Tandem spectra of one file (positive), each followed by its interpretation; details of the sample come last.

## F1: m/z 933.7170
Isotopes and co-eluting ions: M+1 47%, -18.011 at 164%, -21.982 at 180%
> (67.055 5) <C5H7+>
> (69.070 2) <C5H9+>
> (79.055 2) <C6H7+>
> (81.070 6) <C6H9+>
> (91.054 2) <C7H7+>
> (93.071 3) <C7H9+>
> (95.086 4) <C7H11+>
> (109.101 1) <C8H13+>
> (300.958 4)
> (333.204 1) <C18H30NaO4+>
> (335.217 5)
> (653.474 4) <C39H66NaO6+>
> (845.618 3)
> (933.713 100) <precursor>
-> Best ion formula, uncertain: C57H98NaO8+. RT = 681 s Energy setting: 40.

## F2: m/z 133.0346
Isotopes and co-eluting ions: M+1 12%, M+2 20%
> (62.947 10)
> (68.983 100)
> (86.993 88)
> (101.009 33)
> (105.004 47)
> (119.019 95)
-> Probably not a sample metabolite as such: magnesium adduct ion, MgC3H9O4+. (p = 0.97). RT = 676 s Energy setting: 40.

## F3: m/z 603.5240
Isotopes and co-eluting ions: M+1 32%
> (55.055 6) <C4H7+>
> (57.071 6) <C4H9+>
> (67.055 12) <C5H7+>
> (69.070 7) <C5H9+>
> (71.086 5) <C5H11+>
> (79.055 4) <C6H7+>
> (81.070 12) <C6H9+>
> (83.086 5) <C6H11+>
> (93.071 4) <C7H9+>
> (95.086 12) <C7H11+>
> (109.102 4) <C8H13+>
> (300.982 6)
> (557.504 4)
> (603.528 100) <precursor>
-> Best ion formula, uncertain: C36H72KN2O2+. This ion alone may not settle the call. (p = 0.55). RT = 678 s Energy setting: 40.

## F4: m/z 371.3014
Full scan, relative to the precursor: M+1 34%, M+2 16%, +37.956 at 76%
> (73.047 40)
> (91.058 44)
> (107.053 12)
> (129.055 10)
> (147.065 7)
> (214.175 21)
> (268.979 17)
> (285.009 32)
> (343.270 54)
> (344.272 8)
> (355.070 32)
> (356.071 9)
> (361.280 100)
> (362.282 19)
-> Low-mass fragments fit 129.055 C6H9O3+. RT = 678 s Energy setting: 40.

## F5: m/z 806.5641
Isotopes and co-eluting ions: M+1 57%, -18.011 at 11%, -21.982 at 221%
> (67.055 18) <C5H7+>
> (69.070 8) <C5H9+>
> (71.074 10)
> (79.055 7) <C6H7+>
> (81.070 17) <C6H9+>
> (86.097 54) <C5H12N+>
> (93.070 8) <C7H9+>
> (95.086 14) <C7H11+>
> (125.000 12)
> (146.982 60) <C2H5NaO4P+>
> (184.073 100)
> (623.500 38)
> (747.490 35)
> (806.576 86) <precursor>
-> Best ion formula, uncertain: C44H82NNaO8P+. Class: Glycerophospholipids. This scan alone may not settle the call. (p = 0.83). RT = 680 s Energy setting: 40.

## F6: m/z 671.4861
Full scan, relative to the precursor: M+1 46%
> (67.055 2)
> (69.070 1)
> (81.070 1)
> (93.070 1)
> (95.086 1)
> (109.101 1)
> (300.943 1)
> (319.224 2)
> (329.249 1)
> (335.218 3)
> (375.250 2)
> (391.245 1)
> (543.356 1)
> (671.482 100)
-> Ranked ion formulas (unconfirmed): C36H67N2O9+ (score 0.13, explains 84%). Low-mass fragments fit 109.101 C8H13+, 95.086 C7H11+, 93.070 C7H9+, 81.070 C6H9+, 69.070 C5H9+, 67.055 C5H7+. RT = 679 s Energy setting: 40.

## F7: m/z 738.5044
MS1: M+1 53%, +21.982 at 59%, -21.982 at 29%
> (57.071 7) <C4H9+>
> (67.055 6) <C5H7+>
> (81.071 4) <C6H9+>
> (95.086 6) <C7H11+>
> (120.966 11)
> (195.003 10) <C3H9NaO6P+>
> (300.982 7)
> (313.273 18)
> (415.224 4) <C19H37NaO6P+>
> (426.231 5)
> (433.233 100) <C19H39NaO7P+>
> (434.236 4)
> (597.487 7) <C37H66NaO4+>
> (710.773 4)
-> Likely LNAPE 16:0/N-18:2, CCCCCC=CCC=CCCCCCCCC(=O)NCCOP(=O)(O)OCC(O)COC(=O)CCCCCCCCCCCCCCC or a close isomer (C39H74NO8P, [M+Na]+). Class: Glycerophospholipids. (p = 0.74). RT = 679 s Energy setting: 40.
Ranked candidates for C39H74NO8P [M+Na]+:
- 74% LNAPE 16:0/N-18:2, CCCCCC=CCC=CCCCCCCCC(=O)NCCOP(=O)(O)OCC(O)COC(=O)CCCCCCCCCCCCCCC
- 26% other

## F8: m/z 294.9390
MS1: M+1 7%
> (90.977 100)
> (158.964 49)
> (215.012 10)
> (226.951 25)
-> Reads as inorganic or metal-containing ion. (p = 0.80). RT = 676 s Energy setting: 40.

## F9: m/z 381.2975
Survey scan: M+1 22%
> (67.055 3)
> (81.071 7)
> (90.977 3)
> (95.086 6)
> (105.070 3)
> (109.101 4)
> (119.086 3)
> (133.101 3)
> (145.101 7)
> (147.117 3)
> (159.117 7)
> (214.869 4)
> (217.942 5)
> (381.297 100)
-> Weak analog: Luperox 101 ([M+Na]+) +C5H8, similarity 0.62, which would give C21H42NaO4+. Ranked ion formulas (unconfirmed): C21H42NaO4+ (score 0.09, explains 84%). Low-mass fragments fit 159.117 C12H15+, 147.117 C11H15+, 145.101 C11H13+, 133.101 C10H13+, 119.086 C9H11+, 109.101 C8H13+, 105.070 C8H9+, 95.086 C7H11+, 81.071 C6H9+, 67.055 C5H7+. RT = 680 s Energy setting: 40.

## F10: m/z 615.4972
> (55.055 24) <C4H7+>
> (67.055 72) <C5H7+>
> (69.071 31) <C5H9+>
> (79.055 35) <C6H7+>
> (81.071 100) <C6H9+>
> (93.070 48) <C7H9+>
> (95.086 78) <C7H11+>
> (105.070 22) <C8H9+>
> (107.086 29) <C8H11+>
> (109.102 38) <C8H13+>
> (121.101 26) <C9H13+>
> (214.995 23)
> (215.021 54)
> (279.232 23) <C18H31O2+>
-> Likely formula C39H66O5 ([M+H]+, ion C39H67O5+). (p = 0.82) The spectrum may be mixed. RT = 678 s Energy setting: 40.

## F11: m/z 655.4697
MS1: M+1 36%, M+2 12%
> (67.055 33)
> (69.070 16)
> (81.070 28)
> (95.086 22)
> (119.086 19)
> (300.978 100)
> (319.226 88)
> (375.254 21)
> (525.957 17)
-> Best ion formula, uncertain: C39H68KO5+. This ion alone may not settle the call. RT = 679 s Energy setting: 40.

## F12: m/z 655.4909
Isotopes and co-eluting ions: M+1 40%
> (64.978 1)
> (69.071 1) <C5H9+>
> (81.070 1) <C6H9+>
> (95.086 1) <C7H11+>
> (300.978 1)
> (319.225 2) <C18H32NaO3+>
> (375.250 1)
> (581.245 1)
> (655.490 100) <precursor>
-> Likely formula C39H68O6 ([M+Na]+, ion C39H68NaO6+). (p = 0.81). RT = 676 s Energy setting: 40.

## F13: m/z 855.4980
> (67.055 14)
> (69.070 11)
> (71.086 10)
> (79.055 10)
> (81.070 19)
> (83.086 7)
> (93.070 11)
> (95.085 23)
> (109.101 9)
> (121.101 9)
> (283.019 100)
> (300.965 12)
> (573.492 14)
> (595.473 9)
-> Low-mass fragments fit 121.101 C9H13+, 109.101 C8H13+, 95.085 C7H11+, 93.070 C7H9+, 81.070 C6H9+, 79.055 C6H7+, 71.086 C5H11+, 69.070 C5H9+, 67.055 C5H7+. The spectrum may be mixed. RT = 681 s Energy setting: 40.

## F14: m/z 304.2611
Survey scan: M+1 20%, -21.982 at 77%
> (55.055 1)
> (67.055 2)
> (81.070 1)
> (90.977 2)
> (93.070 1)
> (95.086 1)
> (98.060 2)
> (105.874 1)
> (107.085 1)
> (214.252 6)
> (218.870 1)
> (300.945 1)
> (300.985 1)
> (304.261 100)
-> Best ion formula, uncertain: C18H35NNaO+. May be an in-source fragment. RT = 677 s Energy setting: 40.

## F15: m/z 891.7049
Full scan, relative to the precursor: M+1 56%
> (67.055 7) <C5H7+>
> (69.071 3) <C5H9+>
> (79.055 4) <C6H7+>
> (81.070 8) <C6H9+>
> (91.055 3) <C7H7+>
> (93.071 4) <C7H9+>
> (95.086 7) <C7H11+>
> (99.073 3)
> (99.081 2) <C6H11O+>
> (121.102 2) <C9H13+>
> (216.101 5)
> (293.211 2) <C16H30NaO3+>
> (611.464 4) <C37H64NaO5+>
> (891.705 100) <precursor>
-> Likely formula C55H96O7 ([M+Na]+, ion C55H96NaO7+). Class: Glycerolipids. (p = 0.77). RT = 681 s Energy setting: 40.

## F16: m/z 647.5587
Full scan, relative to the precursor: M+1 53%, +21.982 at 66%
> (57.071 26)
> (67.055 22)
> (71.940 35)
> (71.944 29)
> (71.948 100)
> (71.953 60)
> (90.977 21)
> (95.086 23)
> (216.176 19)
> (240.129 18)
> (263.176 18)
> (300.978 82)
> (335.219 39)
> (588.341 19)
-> Low-mass fragments fit 95.086 C7H11+, 67.055 C5H7+, 57.071 C4H9+. RT = 681 s Energy setting: 40.

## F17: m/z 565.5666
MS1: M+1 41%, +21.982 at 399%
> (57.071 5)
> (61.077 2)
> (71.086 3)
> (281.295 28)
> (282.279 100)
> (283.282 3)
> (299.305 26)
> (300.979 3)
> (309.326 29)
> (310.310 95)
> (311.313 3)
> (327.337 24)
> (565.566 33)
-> Likely formula C36H72N2O2 ([M+H]+, ion C36H73N2O2+). RT = 678 s Energy setting: 40.

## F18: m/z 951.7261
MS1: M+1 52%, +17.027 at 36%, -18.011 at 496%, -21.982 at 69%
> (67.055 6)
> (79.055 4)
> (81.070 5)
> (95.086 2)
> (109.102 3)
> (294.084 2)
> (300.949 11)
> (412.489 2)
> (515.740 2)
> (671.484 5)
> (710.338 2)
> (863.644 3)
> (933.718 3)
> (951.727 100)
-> Best ion formula, uncertain: C57H100NaO9+. This scan alone may not settle the call. RT = 677 s Energy setting: 40.

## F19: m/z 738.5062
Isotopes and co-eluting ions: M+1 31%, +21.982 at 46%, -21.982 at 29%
> (57.071 5) <C4H9+>
> (67.055 4)
> (71.086 5) <C5H11+>
> (85.102 4)
> (95.086 4)
> (120.966 9)
> (195.003 7) <C3H9NaO6P+>
> (300.944 4)
> (300.992 4)
> (313.273 15)
> (426.235 4)
> (433.233 100) <C19H39NaO7P+>
> (434.235 9)
> (597.485 7) <C37H66NaO4+>
-> Likely LNAPE 16:0/N-18:2, CCCCCC=CCC=CCCCCCCCC(=O)NCCOP(=O)(O)OCC(O)COC(=O)CCCCCCCCCCCCCCC or a close isomer (C39H74NO8P, [M+Na]+). Class: Glycerophospholipids. (p = 0.74). RT = 679 s Energy setting: 40.
Ranked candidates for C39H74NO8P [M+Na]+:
- 74% LNAPE 16:0/N-18:2, CCCCCC=CCC=CCCCCCCCC(=O)NCCOP(=O)(O)OCC(O)COC(=O)CCCCCCCCCCCCCCC
- 26% other

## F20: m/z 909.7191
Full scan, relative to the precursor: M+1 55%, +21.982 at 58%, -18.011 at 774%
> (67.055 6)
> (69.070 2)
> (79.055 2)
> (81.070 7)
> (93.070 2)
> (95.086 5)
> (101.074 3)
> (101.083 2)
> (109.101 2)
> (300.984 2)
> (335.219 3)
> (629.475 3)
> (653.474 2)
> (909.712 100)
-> Low-mass fragments fit 109.101 C8H13+, 101.083 C3H9N4+, 95.086 C7H11+, 93.070 C7H9+, 81.070 C6H9+, 79.055 C6H7+, 69.070 C5H9+, 67.055 C5H7+. RT = 678 s Energy setting: 40.

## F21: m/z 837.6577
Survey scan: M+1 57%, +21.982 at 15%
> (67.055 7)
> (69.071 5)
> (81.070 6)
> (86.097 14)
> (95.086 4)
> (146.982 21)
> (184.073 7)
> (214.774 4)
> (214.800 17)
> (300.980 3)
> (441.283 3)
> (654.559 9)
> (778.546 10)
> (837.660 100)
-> Low-mass fragments fit 95.086 C7H11+, 86.097 C5H12N+, 81.070 C6H9+, 69.071 C5H9+, 67.055 C5H7+. RT = 676 s Energy setting: 40.

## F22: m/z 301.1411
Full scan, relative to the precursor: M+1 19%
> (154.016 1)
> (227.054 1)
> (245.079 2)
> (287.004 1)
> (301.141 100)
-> Ion formula C16H22NaO4+; adduct and structure open. RT = 681 s Energy setting: 40.

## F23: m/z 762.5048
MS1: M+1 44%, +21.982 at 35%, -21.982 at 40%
> (67.055 12) <C5H7+>
> (81.070 11) <C6H9+>
> (86.097 15) <C5H12N+>
> (95.086 11) <C7H11+>
> (120.966 18)
> (184.074 61)
> (185.077 10)
> (195.003 8) <C3H9NaO6P+>
> (236.149 10) <C10H22NO5+>
> (300.953 13)
> (337.273 11)
> (426.237 12)
> (457.233 100) <C21H39NaO7P+>
> (458.235 10)
-> Best ion formula, uncertain: C41H74NNaO8P+. (p = 0.57). RT = 679 s Energy setting: 40.

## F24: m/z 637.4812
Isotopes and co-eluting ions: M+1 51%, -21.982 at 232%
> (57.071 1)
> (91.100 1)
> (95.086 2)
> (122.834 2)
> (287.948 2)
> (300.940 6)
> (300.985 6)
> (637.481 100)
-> Low-mass fragments fit 95.086 C7H11+, 57.071 C4H9+. RT = 681 s Energy setting: 40.

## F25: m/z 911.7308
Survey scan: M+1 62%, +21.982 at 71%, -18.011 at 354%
> (67.055 5) <C5H7+>
> (69.071 2) <C5H9+>
> (71.086 1) <C5H11+>
> (79.055 2) <C6H7+>
> (81.070 6) <C6H9+>
> (83.086 2) <C6H11+>
> (93.070 2) <C7H9+>
> (95.086 5) <C7H11+>
> (109.101 2) <C8H13+>
> (300.970 3)
> (337.234 6)
> (631.488 2)
> (655.491 1) <C39H68NaO6+>
> (911.730 100) <precursor>
-> Best ion formula, uncertain: C55H100NaO8+. (p = 0.73). RT = 677 s Energy setting: 40.

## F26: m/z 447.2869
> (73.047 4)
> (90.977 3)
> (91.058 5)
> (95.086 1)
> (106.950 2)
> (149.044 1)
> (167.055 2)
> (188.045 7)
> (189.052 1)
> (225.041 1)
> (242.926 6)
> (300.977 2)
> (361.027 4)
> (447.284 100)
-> Low-mass fragments fit 95.086 C7H11+. The spectrum may be mixed. RT = 680 s Energy setting: 40.

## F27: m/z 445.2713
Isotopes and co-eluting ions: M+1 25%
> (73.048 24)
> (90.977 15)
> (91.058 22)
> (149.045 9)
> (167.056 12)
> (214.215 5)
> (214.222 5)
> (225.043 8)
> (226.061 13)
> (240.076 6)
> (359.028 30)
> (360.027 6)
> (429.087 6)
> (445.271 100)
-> Reads as siloxane background ion. (p = 0.95). RT = 676 s Energy setting: 40.

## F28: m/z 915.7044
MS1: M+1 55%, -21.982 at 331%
> (67.055 8) <C5H7+>
> (69.071 2) <C5H9+>
> (79.055 4) <C6H7+>
> (81.070 8) <C6H9+>
> (91.055 3) <C7H7+>
> (93.070 5) <C7H9+>
> (95.086 6) <C7H11+>
> (105.070 2) <C8H9+>
> (107.086 2) <C8H11+>
> (300.984 2)
> (317.208 5) <C18H30NaO3+>
> (635.465 6) <C39H64NaO5+>
> (637.480 1) <C39H66NaO5+>
> (915.705 100) <precursor>
-> Likely formula C57H96O7 ([M+Na]+, ion C57H96NaO7+). (p = 0.81). RT = 679 s Energy setting: 40.

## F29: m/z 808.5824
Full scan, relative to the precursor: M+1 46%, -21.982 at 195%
> (57.071 9) <C4H9+>
> (67.055 16) <C5H7+>
> (69.071 13) <C5H9+>
> (71.074 11)
> (81.071 18) <C6H9+>
> (86.097 67) <C5H12N+>
> (95.086 16) <C7H11+>
> (146.982 100) <C2H5NaO4P+>
> (184.074 25)
> (214.203 35)
> (300.964 11)
> (625.517 42)
> (749.510 40) <C41H75NaO8P+ (loss of C3H9N)>
> (808.582 69) <precursor>
-> Likely formula C44H84NO8P ([M+Na]+, ion C44H84NNaO8P+). Class: Glycerophospholipids. (p = 0.73). RT = 681 s Energy setting: 40.

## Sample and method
Sample origin: Triticum aestivum
Mass spectrometer: Thermo Q Exactive HF-X Orbitrap
Method: positive polarity, C18
Strain: Zhoumai 22
Extract: 80% methanol
Material: grain
Run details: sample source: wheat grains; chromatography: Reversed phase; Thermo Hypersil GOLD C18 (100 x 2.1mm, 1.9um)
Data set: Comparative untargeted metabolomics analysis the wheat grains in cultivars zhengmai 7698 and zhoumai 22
